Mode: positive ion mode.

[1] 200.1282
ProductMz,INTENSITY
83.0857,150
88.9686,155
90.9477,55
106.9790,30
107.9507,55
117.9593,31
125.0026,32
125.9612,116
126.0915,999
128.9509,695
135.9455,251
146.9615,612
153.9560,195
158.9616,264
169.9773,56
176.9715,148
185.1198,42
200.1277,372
Ion formula C10H18NO3+; adduct and structure open. This scan alone may not settle the call. Retention time: 5.5 min.

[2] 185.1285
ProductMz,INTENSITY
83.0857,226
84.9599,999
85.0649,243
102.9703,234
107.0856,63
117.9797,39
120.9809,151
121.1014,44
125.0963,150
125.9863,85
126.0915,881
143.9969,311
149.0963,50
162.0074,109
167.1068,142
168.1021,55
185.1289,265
Ion formula C9H17N2O2+; adduct and structure open. Much of the strong signal is not assigned to this ion. Retention time: 3.2 min.

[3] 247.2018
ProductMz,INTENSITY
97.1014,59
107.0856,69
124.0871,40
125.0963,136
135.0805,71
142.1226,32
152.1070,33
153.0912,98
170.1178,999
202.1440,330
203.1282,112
Ion formula probably C12H27N2O3+. Estimated probability 0.63. Retention time: 5.6 min.
Peak formulas, by exact mass: m/z 202.1440 C10H20NO3+ (loss of C2H7N); m/z 170.1178 C9H16NO2+ (loss of C3H11NO); m/z 135.0805 C9H11O+ (loss of C3H16N2O2); m/z 125.0963 C8H13O+ (loss of C4H14N2O2); m/z 107.0856 C8H11+ (loss of C4H16N2O3); m/z 97.1014 C7H13+ (loss of C5H14N2O3)

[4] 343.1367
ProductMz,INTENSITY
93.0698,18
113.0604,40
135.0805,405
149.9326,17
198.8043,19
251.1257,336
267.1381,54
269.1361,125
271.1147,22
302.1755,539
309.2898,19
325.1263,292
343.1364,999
Ion formula probably C14H24NaO8+. Estimated probability 0.64. Retention time: 6.0 min.
Peak formulas, by exact mass: m/z 343.1364 C14H24NaO8+ (precursor); m/z 325.1263 C14H22NaO7+ (loss of H2O); m/z 271.1147 C11H20NaO6+ (loss of C3H4O2); m/z 269.1361 C12H22NaO5+ (loss of C2H2O3); m/z 251.1257 C12H20NaO4+ (loss of C2H4O4); m/z 135.0805 C9H11O+; m/z 113.0604 C6H9O2+

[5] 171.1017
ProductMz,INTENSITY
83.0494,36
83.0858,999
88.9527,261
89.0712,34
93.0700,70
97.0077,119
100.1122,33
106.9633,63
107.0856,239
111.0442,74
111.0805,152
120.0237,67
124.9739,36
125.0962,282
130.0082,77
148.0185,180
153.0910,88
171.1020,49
Likely formula C9H14O3 ([M+H]+, ion C9H15O3+). This scan alone may not settle the call. Estimated probability 0.81. Retention time: 4.3 min.
Peak formulas, by exact mass: m/z 171.1020 C9H15O3+ (precursor); m/z 153.0910 C9H13O2+ (loss of H2O); m/z 125.0962 C8H13O+ (loss of CH2O2); m/z 111.0805 C7H11O+ (loss of C2H4O2); m/z 111.0442 C6H7O2+ (loss of C3H8O); m/z 107.0856 C8H11+ (loss of CH2O2 + H2O); m/z 93.0700 C7H9+ (loss of C2H6O3); m/z 83.0858 C6H11+ (loss of C3H4O3)

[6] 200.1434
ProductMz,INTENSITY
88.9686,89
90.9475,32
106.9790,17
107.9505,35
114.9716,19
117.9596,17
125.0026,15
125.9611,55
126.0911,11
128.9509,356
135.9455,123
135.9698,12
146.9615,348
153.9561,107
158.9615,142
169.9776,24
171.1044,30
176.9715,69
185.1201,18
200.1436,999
Likely inorganic or metal-containing ion. Estimated probability 0.80. Retention time: 5.6 min.

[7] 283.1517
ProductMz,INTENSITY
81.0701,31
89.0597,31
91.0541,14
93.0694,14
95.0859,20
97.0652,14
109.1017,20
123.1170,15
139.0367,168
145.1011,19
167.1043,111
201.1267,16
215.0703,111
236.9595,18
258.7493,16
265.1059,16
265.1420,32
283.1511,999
Likely formula C13H24O5 ([M+Na]+, ion C13H24NaO5+). Estimated probability 0.72. Retention time: 4.3 min.
Peak formulas, by exact mass: m/z 283.1511 C13H24NaO5+ (precursor); m/z 265.1420 C13H22NaO4+ (loss of H2O); m/z 167.1043 C8H16NaO2+ (loss of C5H8O3); m/z 145.1011 C11H13+ (loss of C2H11NaO5); m/z 139.0367 C5H8NaO3+ (loss of C8H16O2); m/z 123.1170 C9H15+ (loss of C4H9NaO5); m/z 109.1017 C8H13+ (loss of C5H11NaO5); m/z 97.0652 C6H9O+ (loss of C7H15NaO4); m/z 95.0859 C7H11+ (loss of C6H13NaO5); m/z 93.0694 C7H9+ (loss of C6H15NaO5); m/z 91.0541 C7H7+ (loss of C6H17NaO5); m/z 89.0597 C4H9O2+ (loss of C9H15NaO3); m/z 81.0701 C6H9+

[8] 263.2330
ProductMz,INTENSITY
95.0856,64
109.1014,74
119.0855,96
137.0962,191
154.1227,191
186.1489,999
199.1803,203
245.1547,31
Ranked ion formulas (unconfirmed): C13H31N2O3+ 0.44. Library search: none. Retention time: 5.8 min.

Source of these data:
Source given for the study: environmental samples
Mass spectrometer: Q Exactive
This injection: material: aerosol filter extract
Title: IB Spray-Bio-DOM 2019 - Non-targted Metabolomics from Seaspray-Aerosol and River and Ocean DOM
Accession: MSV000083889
